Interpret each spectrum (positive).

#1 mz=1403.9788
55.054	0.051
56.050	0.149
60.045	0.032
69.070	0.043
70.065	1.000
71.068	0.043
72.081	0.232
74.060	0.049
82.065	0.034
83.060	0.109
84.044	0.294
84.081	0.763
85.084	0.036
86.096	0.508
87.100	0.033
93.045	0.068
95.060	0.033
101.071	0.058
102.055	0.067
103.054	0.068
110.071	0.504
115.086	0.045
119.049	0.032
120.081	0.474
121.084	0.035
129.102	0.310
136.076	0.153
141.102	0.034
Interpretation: By mass alone: 136.076 C8H10NO+, 129.102 C6H13N2O+, 110.071 C5H8N3+, 103.054 C8H7+, 102.055 C4H8NO2+, 101.071 C4H9N2O+, 93.045 C5H5N2+, 86.096 C5H12N+, 84.081 C5H10N+, 84.044 C4H6NO+, 83.060 C4H7N2+, 72.081 C4H10N+, 70.065 C4H8N+, 56.050 C3H6N+, 55.054 C4H7+. Possible markers: 136.076 (tyrosine immonium), 110.071 (histidine immonium), 86.096 (leucine or isoleucine immonium). It comes off at 4.8 min.

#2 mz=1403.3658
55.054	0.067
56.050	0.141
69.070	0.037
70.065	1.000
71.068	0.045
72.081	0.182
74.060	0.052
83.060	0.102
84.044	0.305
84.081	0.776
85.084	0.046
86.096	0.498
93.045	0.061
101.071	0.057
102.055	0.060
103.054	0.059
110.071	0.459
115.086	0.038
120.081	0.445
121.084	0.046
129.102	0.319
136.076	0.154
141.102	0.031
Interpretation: By mass alone: 136.076 C8H10NO+, 129.102 C6H13N2O+, 110.071 C5H8N3+, 103.054 C8H7+, 102.055 C4H8NO2+, 101.071 C4H9N2O+, 93.045 C5H5N2+, 86.096 C5H12N+, 84.081 C5H10N+, 84.044 C4H6NO+, 83.060 C4H7N2+, 74.060 C3H8NO+, 72.081 C4H10N+, 70.065 C4H8N+, 56.050 C3H6N+, 55.054 C4H7+. Possible markers: 136.076 (tyrosine immonium), 110.071 (histidine immonium), 86.096 (leucine or isoleucine immonium). It comes off at 4.8 min.

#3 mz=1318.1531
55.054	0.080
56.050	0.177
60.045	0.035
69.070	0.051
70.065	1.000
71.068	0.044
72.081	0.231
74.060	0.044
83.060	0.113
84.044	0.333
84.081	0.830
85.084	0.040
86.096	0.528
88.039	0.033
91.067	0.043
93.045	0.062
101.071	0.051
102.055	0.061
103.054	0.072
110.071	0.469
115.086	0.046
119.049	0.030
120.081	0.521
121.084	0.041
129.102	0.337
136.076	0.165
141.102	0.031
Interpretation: By mass alone: 136.076 C8H10NO+, 129.102 C6H13N2O+, 110.071 C5H8N3+, 103.054 C8H7+, 102.055 C4H8NO2+, 101.071 C4H9N2O+, 93.045 C5H5N2+, 86.096 C5H12N+, 84.081 C5H10N+, 84.044 C4H6NO+, 83.060 C4H7N2+, 72.081 C4H10N+, 70.065 C4H8N+, 69.070 C5H9+, 56.050 C3H6N+, 55.054 C4H7+. Possible markers: 136.076 (tyrosine immonium), 110.071 (histidine immonium), 86.096 (leucine or isoleucine immonium). It comes off at 4.9 min.

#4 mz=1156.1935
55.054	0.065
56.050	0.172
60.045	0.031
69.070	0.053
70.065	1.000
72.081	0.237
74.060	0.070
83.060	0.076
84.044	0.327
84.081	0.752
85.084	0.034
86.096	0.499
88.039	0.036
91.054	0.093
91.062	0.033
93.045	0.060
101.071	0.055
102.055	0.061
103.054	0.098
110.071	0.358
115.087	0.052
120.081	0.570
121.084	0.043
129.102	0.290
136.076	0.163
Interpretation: By mass alone: 136.076 C8H10NO+, 129.102 C6H13N2O+, 115.087 C5H11N2O+, 110.071 C5H8N3+, 103.054 C8H7+, 102.055 C4H8NO2+, 101.071 C4H9N2O+, 93.045 C5H5N2+, 91.054 C7H7+, 86.096 C5H12N+, 84.081 C5H10N+, 84.044 C4H6NO+, 83.060 C4H7N2+, 74.060 C3H8NO+, 72.081 C4H10N+, 70.065 C4H8N+, 69.070 C5H9+, 56.050 C3H6N+, 55.054 C4H7+. Possible markers: 136.076 (tyrosine immonium), 110.071 (histidine immonium), 86.096 (leucine or isoleucine immonium). It comes off at 4.8 min.

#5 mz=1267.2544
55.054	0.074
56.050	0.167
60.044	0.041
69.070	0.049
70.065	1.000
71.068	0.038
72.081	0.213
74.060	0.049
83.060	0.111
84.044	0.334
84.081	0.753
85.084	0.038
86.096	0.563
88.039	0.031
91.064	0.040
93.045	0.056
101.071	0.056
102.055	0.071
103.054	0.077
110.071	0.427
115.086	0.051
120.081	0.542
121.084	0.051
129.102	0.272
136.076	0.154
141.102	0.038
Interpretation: By mass alone: 136.076 C8H10NO+, 129.102 C6H13N2O+, 115.086 C5H11N2O+, 110.071 C5H8N3+, 103.054 C8H7+, 102.055 C4H8NO2+, 101.071 C4H9N2O+, 93.045 C5H5N2+, 86.096 C5H12N+, 84.081 C5H10N+, 84.044 C4H6NO+, 83.060 C4H7N2+, 72.081 C4H10N+, 70.065 C4H8N+, 56.050 C3H6N+, 55.054 C4H7+. Possible markers: 136.076 (tyrosine immonium), 110.071 (histidine immonium), 86.096 (leucine or isoleucine immonium). It comes off at 4.8 min.

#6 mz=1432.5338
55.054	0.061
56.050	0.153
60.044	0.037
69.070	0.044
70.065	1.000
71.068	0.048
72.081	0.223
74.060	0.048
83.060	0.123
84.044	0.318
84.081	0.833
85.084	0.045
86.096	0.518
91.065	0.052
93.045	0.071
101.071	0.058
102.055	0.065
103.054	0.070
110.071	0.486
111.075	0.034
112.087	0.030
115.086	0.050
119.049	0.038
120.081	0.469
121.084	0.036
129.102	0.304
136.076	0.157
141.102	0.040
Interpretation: By mass alone: 136.076 C8H10NO+, 129.102 C6H13N2O+, 115.086 C5H11N2O+, 110.071 C5H8N3+, 103.054 C8H7+, 102.055 C4H8NO2+, 101.071 C4H9N2O+, 93.045 C5H5N2+, 86.096 C5H12N+, 84.081 C5H10N+, 84.044 C4H6NO+, 83.060 C4H7N2+, 72.081 C4H10N+, 70.065 C4H8N+, 56.050 C3H6N+, 55.054 C4H7+. Possible markers: 136.076 (tyrosine immonium), 110.071 (histidine immonium), 86.096 (leucine or isoleucine immonium). It comes off at 4.8 min.

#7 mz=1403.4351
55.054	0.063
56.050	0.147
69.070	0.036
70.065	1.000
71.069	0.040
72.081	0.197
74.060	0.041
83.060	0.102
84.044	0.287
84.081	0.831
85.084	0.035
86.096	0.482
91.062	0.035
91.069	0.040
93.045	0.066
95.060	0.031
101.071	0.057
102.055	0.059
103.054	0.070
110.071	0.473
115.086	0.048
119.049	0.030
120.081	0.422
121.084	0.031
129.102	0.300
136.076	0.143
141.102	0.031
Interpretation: By mass alone: 136.076 C8H10NO+, 129.102 C6H13N2O+, 110.071 C5H8N3+, 103.054 C8H7+, 102.055 C4H8NO2+, 101.071 C4H9N2O+, 93.045 C5H5N2+, 86.096 C5H12N+, 84.081 C5H10N+, 84.044 C4H6NO+, 83.060 C4H7N2+, 72.081 C4H10N+, 70.065 C4H8N+, 56.050 C3H6N+, 55.054 C4H7+. Possible markers: 110.071 (histidine immonium), 86.096 (leucine or isoleucine immonium), 84.081 (lysine or pipecolate immonium). It comes off at 4.9 min.

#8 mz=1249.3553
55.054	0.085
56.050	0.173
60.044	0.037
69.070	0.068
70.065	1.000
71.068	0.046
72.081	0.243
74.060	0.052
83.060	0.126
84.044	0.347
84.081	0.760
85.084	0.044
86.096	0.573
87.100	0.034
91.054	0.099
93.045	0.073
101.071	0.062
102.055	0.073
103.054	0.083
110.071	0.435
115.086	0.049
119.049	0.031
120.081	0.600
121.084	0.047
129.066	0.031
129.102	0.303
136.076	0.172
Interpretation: By mass alone: 136.076 C8H10NO+, 129.102 C6H13N2O+, 110.071 C5H8N3+, 103.054 C8H7+, 102.055 C4H8NO2+, 101.071 C4H9N2O+, 93.045 C5H5N2+, 91.054 C7H7+, 86.096 C5H12N+, 84.081 C5H10N+, 84.044 C4H6NO+, 83.060 C4H7N2+, 74.060 C3H8NO+, 72.081 C4H10N+, 70.065 C4H8N+, 69.070 C5H9+, 56.050 C3H6N+, 55.054 C4H7+. Possible markers: 136.076 (tyrosine immonium), 110.071 (histidine immonium), 86.096 (leucine or isoleucine immonium). It comes off at 4.8 min.

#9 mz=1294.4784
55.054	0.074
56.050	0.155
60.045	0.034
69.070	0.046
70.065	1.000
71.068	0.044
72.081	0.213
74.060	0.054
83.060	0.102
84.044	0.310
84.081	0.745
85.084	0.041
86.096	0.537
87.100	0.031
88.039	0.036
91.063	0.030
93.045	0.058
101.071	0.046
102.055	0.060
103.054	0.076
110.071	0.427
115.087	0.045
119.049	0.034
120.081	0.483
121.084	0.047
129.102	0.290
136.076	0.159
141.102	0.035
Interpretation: By mass alone: 136.076 C8H10NO+, 129.102 C6H13N2O+, 110.071 C5H8N3+, 103.054 C8H7+, 102.055 C4H8NO2+, 93.045 C5H5N2+, 86.096 C5H12N+, 84.081 C5H10N+, 84.044 C4H6NO+, 83.060 C4H7N2+, 74.060 C3H8NO+, 72.081 C4H10N+, 70.065 C4H8N+, 56.050 C3H6N+, 55.054 C4H7+. Possible markers: 136.076 (tyrosine immonium), 110.071 (histidine immonium), 86.096 (leucine or isoleucine immonium). It comes off at 4.8 min.

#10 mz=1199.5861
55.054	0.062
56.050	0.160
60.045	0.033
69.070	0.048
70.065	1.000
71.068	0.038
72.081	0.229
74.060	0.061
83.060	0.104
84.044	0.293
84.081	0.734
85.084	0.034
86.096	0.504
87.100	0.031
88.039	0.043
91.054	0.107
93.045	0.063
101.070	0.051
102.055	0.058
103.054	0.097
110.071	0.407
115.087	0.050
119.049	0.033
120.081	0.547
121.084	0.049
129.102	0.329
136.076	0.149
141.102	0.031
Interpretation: By mass alone: 136.076 C8H10NO+, 129.102 C6H13N2O+, 115.087 C5H11N2O+, 110.071 C5H8N3+, 103.054 C8H7+, 102.055 C4H8NO2+, 101.070 C4H9N2O+, 93.045 C5H5N2+, 91.054 C7H7+, 86.096 C5H12N+, 84.081 C5H10N+, 84.044 C4H6NO+, 83.060 C4H7N2+, 74.060 C3H8NO+, 72.081 C4H10N+, 70.065 C4H8N+, 56.050 C3H6N+, 55.054 C4H7+. Possible markers: 110.071 (histidine immonium), 86.096 (leucine or isoleucine immonium), 84.081 (lysine or pipecolate immonium). It comes off at 4.8 min.

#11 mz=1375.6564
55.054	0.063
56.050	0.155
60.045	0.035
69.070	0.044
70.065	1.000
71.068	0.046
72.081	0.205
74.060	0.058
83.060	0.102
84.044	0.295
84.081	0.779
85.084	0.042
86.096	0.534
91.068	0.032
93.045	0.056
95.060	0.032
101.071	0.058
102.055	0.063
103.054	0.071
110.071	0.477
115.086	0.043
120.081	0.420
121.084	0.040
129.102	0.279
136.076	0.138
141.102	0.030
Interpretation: By mass alone: 136.076 C8H10NO+, 129.102 C6H13N2O+, 110.071 C5H8N3+, 103.054 C8H7+, 102.055 C4H8NO2+, 101.071 C4H9N2O+, 93.045 C5H5N2+, 86.096 C5H12N+, 84.081 C5H10N+, 84.044 C4H6NO+, 83.060 C4H7N2+, 74.060 C3H8NO+, 72.081 C4H10N+, 70.065 C4H8N+, 56.050 C3H6N+, 55.054 C4H7+. Possible markers: 110.071 (histidine immonium), 86.096 (leucine or isoleucine immonium), 84.081 (lysine or pipecolate immonium). It comes off at 4.8 min.

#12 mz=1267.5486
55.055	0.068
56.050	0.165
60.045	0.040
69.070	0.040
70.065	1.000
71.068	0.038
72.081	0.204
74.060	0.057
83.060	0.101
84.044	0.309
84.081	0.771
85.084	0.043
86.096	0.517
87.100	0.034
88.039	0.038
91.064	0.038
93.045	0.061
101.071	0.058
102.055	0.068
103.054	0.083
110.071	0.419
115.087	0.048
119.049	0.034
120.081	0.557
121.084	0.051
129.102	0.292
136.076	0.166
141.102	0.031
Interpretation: By mass alone: 136.076 C8H10NO+, 129.102 C6H13N2O+, 110.071 C5H8N3+, 103.054 C8H7+, 102.055 C4H8NO2+, 101.071 C4H9N2O+, 93.045 C5H5N2+, 86.096 C5H12N+, 84.081 C5H10N+, 84.044 C4H6NO+, 83.060 C4H7N2+, 74.060 C3H8NO+, 72.081 C4H10N+, 70.065 C4H8N+, 56.050 C3H6N+, 55.055 C4H7+. Possible markers: 136.076 (tyrosine immonium), 110.071 (histidine immonium), 86.096 (leucine or isoleucine immonium). It comes off at 4.8 min.

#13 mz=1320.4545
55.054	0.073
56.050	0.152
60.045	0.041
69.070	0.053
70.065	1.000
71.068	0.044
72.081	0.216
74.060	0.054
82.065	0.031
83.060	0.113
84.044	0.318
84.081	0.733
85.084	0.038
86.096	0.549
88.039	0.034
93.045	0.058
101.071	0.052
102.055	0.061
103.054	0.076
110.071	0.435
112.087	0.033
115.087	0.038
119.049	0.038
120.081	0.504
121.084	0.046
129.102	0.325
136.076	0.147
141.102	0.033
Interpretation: By mass alone: 136.076 C8H10NO+, 129.102 C6H13N2O+, 110.071 C5H8N3+, 103.054 C8H7+, 102.055 C4H8NO2+, 101.071 C4H9N2O+, 93.045 C5H5N2+, 86.096 C5H12N+, 84.081 C5H10N+, 84.044 C4H6NO+, 83.060 C4H7N2+, 74.060 C3H8NO+, 72.081 C4H10N+, 70.065 C4H8N+, 69.070 C5H9+, 56.050 C3H6N+, 55.054 C4H7+. Possible markers: 110.071 (histidine immonium), 86.096 (leucine or isoleucine immonium), 84.081 (lysine or pipecolate immonium). It comes off at 4.8 min.

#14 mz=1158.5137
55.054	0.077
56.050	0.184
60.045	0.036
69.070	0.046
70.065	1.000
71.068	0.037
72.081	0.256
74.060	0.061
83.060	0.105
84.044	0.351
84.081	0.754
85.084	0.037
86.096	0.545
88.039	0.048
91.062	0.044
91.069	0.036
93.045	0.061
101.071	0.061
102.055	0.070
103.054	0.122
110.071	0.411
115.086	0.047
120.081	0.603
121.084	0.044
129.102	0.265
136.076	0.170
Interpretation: By mass alone: 136.076 C8H10NO+, 129.102 C6H13N2O+, 110.071 C5H8N3+, 103.054 C8H7+, 102.055 C4H8NO2+, 101.071 C4H9N2O+, 93.045 C5H5N2+, 86.096 C5H12N+, 84.081 C5H10N+, 84.044 C4H6NO+, 83.060 C4H7N2+, 74.060 C3H8NO+, 72.081 C4H10N+, 70.065 C4H8N+, 56.050 C3H6N+, 55.054 C4H7+. Possible markers: 136.076 (tyrosine immonium), 110.071 (histidine immonium), 86.096 (leucine or isoleucine immonium). It comes off at 4.8 min.

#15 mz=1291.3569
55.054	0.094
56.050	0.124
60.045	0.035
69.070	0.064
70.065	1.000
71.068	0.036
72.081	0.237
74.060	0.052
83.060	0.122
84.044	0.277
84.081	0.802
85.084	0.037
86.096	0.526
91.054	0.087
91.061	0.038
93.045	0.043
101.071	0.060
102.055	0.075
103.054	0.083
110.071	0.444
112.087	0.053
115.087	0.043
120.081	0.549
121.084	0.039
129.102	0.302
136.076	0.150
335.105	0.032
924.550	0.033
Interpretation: By mass alone: 136.076 C8H10NO+, 129.102 C6H13N2O+, 112.087 C5H10N3+, 110.071 C5H8N3+, 103.054 C8H7+, 102.055 C4H8NO2+, 101.071 C4H9N2O+, 91.054 C7H7+, 86.096 C5H12N+, 84.081 C5H10N+, 84.044 C4H6NO+, 83.060 C4H7N2+, 74.060 C3H8NO+, 72.081 C4H10N+, 70.065 C4H8N+, 69.070 C5H9+, 56.050 C3H6N+, 55.054 C4H7+. Possible markers: 136.076 (tyrosine immonium), 110.071 (histidine immonium), 86.096 (leucine or isoleucine immonium). It comes off at 4.9 min.

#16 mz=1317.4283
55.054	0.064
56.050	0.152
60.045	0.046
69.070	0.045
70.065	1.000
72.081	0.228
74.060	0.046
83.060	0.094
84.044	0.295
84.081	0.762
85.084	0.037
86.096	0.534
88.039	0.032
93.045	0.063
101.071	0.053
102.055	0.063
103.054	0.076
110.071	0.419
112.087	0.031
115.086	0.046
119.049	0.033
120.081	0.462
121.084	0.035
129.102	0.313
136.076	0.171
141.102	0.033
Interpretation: By mass alone: 136.076 C8H10NO+, 129.102 C6H13N2O+, 110.071 C5H8N3+, 103.054 C8H7+, 102.055 C4H8NO2+, 101.071 C4H9N2O+, 93.045 C5H5N2+, 86.096 C5H12N+, 84.081 C5H10N+, 84.044 C4H6NO+, 83.060 C4H7N2+, 72.081 C4H10N+, 70.065 C4H8N+, 56.050 C3H6N+, 55.054 C4H7+. Possible markers: 136.076 (tyrosine immonium), 110.071 (histidine immonium), 86.096 (leucine or isoleucine immonium). It comes off at 4.9 min.

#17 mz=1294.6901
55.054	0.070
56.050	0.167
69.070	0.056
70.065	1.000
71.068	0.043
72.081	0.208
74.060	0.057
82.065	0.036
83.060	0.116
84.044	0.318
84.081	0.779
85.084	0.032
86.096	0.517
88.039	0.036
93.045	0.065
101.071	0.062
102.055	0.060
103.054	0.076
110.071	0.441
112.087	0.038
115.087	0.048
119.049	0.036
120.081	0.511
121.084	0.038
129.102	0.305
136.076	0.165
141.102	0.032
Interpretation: By mass alone: 136.076 C8H10NO+, 129.102 C6H13N2O+, 110.071 C5H8N3+, 103.054 C8H7+, 102.055 C4H8NO2+, 101.071 C4H9N2O+, 93.045 C5H5N2+, 86.096 C5H12N+, 84.081 C5H10N+, 84.044 C4H6NO+, 83.060 C4H7N2+, 74.060 C3H8NO+, 72.081 C4H10N+, 70.065 C4H8N+, 69.070 C5H9+, 56.050 C3H6N+, 55.054 C4H7+. Possible markers: 136.076 (tyrosine immonium), 110.071 (histidine immonium), 86.096 (leucine or isoleucine immonium). It comes off at 4.9 min.

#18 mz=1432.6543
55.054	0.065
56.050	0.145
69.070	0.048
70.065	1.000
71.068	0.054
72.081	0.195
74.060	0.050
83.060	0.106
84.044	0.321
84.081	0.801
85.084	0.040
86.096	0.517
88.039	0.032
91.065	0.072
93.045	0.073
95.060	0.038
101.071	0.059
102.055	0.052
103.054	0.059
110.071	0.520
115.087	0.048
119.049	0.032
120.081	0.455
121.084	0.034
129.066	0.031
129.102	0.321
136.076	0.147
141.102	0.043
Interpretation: By mass alone: 136.076 C8H10NO+, 129.102 C6H13N2O+, 110.071 C5H8N3+, 103.054 C8H7+, 102.055 C4H8NO2+, 101.071 C4H9N2O+, 93.045 C5H5N2+, 86.096 C5H12N+, 84.081 C5H10N+, 84.044 C4H6NO+, 83.060 C4H7N2+, 74.060 C3H8NO+, 72.081 C4H10N+, 70.065 C4H8N+, 56.050 C3H6N+, 55.054 C4H7+. Possible markers: 110.071 (histidine immonium), 86.096 (leucine or isoleucine immonium), 84.081 (lysine or pipecolate immonium). It comes off at 4.8 min.

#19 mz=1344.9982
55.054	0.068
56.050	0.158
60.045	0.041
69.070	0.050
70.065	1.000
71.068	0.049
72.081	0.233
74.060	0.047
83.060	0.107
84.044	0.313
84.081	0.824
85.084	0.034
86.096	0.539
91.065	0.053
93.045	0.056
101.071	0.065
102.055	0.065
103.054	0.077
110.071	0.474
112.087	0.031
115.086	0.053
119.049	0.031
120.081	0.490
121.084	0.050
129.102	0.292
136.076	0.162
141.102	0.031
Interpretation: By mass alone: 136.076 C8H10NO+, 129.102 C6H13N2O+, 115.086 C5H11N2O+, 110.071 C5H8N3+, 103.054 C8H7+, 102.055 C4H8NO2+, 101.071 C4H9N2O+, 93.045 C5H5N2+, 86.096 C5H12N+, 84.081 C5H10N+, 84.044 C4H6NO+, 83.060 C4H7N2+, 72.081 C4H10N+, 70.065 C4H8N+, 56.050 C3H6N+, 55.054 C4H7+. Possible markers: 136.076 (tyrosine immonium), 110.071 (histidine immonium), 86.096 (leucine or isoleucine immonium). It comes off at 4.8 min.

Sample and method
Organism or sample type: Mus musculus
Acquired on: Q Exactive
Run details: genotype: wild type; material: blood serum; extract: 70% methanol
Title: BAAT knockout mouse metabolome
Tags: Mouse, bile acid, BAAT
MassIVE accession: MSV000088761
